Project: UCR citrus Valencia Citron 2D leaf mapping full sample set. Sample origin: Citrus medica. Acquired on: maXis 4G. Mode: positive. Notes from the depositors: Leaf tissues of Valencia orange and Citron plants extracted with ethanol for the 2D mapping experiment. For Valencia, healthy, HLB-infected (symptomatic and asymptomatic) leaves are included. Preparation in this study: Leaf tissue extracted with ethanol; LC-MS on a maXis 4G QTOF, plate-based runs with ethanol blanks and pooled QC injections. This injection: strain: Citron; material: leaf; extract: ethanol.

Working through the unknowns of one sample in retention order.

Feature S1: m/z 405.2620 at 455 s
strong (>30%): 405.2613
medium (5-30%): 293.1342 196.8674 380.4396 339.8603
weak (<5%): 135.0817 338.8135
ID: The ion is C22H38NaO5+. Another ion of the same compound would help confirm this.

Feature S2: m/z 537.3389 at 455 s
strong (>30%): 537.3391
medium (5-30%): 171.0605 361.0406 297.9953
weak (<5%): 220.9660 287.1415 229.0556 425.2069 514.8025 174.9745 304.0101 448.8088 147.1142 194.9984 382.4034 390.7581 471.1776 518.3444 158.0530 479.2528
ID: Tentative composition C28H50NaO8+. Another ion of the same compound would help confirm this.

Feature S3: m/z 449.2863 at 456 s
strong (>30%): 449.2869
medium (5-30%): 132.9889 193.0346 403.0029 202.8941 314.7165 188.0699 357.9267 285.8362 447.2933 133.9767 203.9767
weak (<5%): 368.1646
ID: The ion is C24H42NaO6+. Another ion of the same compound would help confirm this.
